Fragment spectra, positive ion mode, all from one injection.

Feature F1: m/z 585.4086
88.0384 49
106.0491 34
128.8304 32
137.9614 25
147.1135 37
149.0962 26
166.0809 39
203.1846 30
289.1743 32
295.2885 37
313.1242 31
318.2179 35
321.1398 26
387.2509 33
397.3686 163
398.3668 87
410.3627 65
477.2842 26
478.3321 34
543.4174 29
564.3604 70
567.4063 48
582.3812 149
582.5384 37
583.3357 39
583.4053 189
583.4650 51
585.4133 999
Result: Small ions: 106.0491 C3H8NO3+, 88.0384 C3H6NO2+. Retention 10.8 min.

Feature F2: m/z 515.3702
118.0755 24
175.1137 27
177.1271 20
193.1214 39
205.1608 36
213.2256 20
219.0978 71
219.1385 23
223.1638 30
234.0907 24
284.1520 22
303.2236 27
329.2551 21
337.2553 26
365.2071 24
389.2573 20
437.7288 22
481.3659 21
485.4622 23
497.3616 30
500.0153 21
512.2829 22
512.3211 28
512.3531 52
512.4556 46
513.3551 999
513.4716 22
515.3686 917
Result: Ion formula probably C30H52NaO5+. Retention 10.8 min.

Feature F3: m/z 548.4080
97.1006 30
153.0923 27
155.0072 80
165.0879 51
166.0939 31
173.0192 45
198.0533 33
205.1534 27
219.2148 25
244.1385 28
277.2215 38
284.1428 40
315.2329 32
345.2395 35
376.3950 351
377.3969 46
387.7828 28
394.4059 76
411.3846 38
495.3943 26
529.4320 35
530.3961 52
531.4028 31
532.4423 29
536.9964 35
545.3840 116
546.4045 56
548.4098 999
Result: Mass differences fit H2O to 530.3961. Small ions: 97.1006 C7H13+. Retention 10.7 min.

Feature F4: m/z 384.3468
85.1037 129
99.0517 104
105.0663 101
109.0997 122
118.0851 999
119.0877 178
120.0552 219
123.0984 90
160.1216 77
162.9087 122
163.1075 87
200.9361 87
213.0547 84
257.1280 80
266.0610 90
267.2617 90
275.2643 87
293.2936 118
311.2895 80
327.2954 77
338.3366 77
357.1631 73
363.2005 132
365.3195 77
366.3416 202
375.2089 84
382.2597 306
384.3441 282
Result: [M+H]+ of C23H45NO3; a weak lead is N-Stearoyl valine, CCCCCCCCCCCCCCCCCC(=O)NC(C(=O)O)C(C)C or something close to it. Retention 10.9 min.

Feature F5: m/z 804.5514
87.0970 29
121.1073 45
133.0349 32
146.9818 171
178.9063 32
184.0729 999 C5H15NO4P+
185.0766 58
198.1423 29
276.1434 30
407.3147 92 C25H43O4+
421.2976 271 C28H39NO2+•
422.3029 78
474.2165 32
489.2437 30
599.5150 87
621.4886 215 C44H63NO+•
622.4998 69
669.5027 34
685.5053 32
687.5762 37
687.7155 29
745.4892 148
746.4789 83
800.8289 31
801.5201 85
801.5636 64
802.5385 73
804.5515 620 C46H79NO8P+ precursor
Result: Probably PC 38:7, C46H78NO8P, as [M+H]+. This scan alone may not settle the call. Confidence 0.88. Retention 10.9 min.

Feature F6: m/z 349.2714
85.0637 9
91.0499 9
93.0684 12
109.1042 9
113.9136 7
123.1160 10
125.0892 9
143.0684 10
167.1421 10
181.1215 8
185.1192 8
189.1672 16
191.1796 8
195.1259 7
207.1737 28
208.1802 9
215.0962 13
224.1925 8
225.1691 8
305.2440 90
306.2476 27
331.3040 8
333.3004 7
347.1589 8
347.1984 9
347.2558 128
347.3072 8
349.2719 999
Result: Small ions: 167.1421 C11H19O+, 123.1160 C9H15+. Retention 10.6 min.

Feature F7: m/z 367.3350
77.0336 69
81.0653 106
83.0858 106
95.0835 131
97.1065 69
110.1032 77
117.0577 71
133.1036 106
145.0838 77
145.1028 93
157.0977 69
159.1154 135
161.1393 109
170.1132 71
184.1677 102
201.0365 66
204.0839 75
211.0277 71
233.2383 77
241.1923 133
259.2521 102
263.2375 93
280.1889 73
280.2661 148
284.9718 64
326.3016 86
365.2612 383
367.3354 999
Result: Ion formula probably C27H43+. This scan alone may not settle the call. Retention 10.9 min.

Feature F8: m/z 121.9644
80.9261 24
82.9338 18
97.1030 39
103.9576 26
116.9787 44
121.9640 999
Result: Likely inorganic or metal-containing ion. Confidence 0.65. Retention 10.9 min.

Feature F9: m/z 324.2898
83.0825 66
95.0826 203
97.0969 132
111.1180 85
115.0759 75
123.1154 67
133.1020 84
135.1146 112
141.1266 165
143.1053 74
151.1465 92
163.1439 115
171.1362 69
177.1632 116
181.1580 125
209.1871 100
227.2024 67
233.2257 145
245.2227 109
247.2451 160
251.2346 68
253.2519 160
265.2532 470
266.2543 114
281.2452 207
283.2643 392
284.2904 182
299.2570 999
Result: Composition C20H38NO2+; not identified further. This scan alone may not settle the call. Much of the strong signal is not assigned to this ion. Retention 10.6 min.

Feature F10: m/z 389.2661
81.0666 47
95.0454 24
95.0871 21
109.0973 25
123.1112 20
133.1013 20
137.1322 32
167.1418 20
231.2057 28
238.2195 21
244.2168 23
251.1793 24
255.1398 20
282.2816 23
299.2539 43
307.2593 52 C18H36NaO2+ loss of C4H2O2
327.2987 31
329.1845 23
329.2451 999
329.9213 21
330.2453 202
341.1957 22
349.1774 29
365.2452 29
367.1971 22
387.1994 45
387.3549 25
389.2614 103 C22H38NaO4+ precursor
Result: Ion C22H38NaO4+, likely [M+Na]+ of C22H38O4; structure open. This scan alone may not settle the call. Confidence 0.80. Retention 10.8 min.
Chance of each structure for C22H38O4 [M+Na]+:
- 0.32 CC(=O)OC1(C)CCC2C(C)(C)CCCC2(C)C1CCC(C)CC(=O)O
- 0.04 C=CC(C)(O)CCC1C(C)(O)CC(OC(C)=O)C2C(C)(C)CCCC21C
- 0.03 CC(=O)OC(C)CCC1C(C)(OC(C)=O)CCC2C(C)(C)CCCC21C
- 0.61 something else

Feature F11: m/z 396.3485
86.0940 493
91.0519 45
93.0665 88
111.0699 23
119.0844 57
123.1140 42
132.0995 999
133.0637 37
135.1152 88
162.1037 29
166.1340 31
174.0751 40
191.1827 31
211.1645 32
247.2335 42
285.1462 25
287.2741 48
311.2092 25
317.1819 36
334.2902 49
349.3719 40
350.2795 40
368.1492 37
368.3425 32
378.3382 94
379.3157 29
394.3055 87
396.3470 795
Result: Composition C24H46NO3+; not identified further. This scan alone may not settle the call. Retention 10.6 min.

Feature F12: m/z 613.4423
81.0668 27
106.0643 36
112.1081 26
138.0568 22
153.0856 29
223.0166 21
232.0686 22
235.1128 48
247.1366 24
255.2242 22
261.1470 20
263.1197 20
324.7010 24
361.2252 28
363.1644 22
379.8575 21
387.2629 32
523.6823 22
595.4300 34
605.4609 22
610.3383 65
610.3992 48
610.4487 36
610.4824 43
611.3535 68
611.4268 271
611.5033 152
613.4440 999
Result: Mass differences fit H2O to 595.4300. Small ions: 106.0643 C7H8N+. Retention 10.8 min.

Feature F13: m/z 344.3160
81.0669 140
95.0828 83
97.0963 78
109.0991 50
111.1174 101
121.1004 50 C9H13+
123.1138 48
127.1085 47
133.0995 42
137.1331 57
141.1254 276
151.1092 55
167.1420 57 C11H19O+
176.1585 45
235.2452 45
245.2283 51
246.2288 41
253.2551 185
263.2324 85
279.2383 43
281.2410 151
292.1240 39
299.2579 999 C18H35O3+ loss of C2H7N
300.2597 263
327.2885 972 C20H39O3+ loss of NH3
328.2960 257
329.2949 50
342.3051 209
Result: Composition C20H42NO3+; not identified further. This scan alone may not settle the call. Confidence 0.97. Retention 10.7 min.
Chance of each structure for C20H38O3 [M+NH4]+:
- 0.09 ethyl 3-oxooctadecanoate, CCCCCCCCCCCCCCCC(=O)CC(=O)OCC
- 0.04 ethyl 10-oxooctadecanoate, CCCCCCCCC(=O)CCCCCCCCC(=O)OCC
- 0.87 something else

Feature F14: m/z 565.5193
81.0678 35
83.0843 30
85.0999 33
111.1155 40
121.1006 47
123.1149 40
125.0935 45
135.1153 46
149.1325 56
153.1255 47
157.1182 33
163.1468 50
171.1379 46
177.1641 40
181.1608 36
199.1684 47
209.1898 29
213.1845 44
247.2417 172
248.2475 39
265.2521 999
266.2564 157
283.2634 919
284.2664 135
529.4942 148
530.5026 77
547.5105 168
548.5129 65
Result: Composition C36H69O4+; not identified further. Retention 10.6 min.

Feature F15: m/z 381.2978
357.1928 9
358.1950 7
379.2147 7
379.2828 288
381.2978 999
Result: Composition C21H42NaO4+; not identified further. Another ion of the same compound would help confirm this. Retention 10.5 min.

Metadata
Sample origin: Mus musculus
MS platform: maXis
Preparation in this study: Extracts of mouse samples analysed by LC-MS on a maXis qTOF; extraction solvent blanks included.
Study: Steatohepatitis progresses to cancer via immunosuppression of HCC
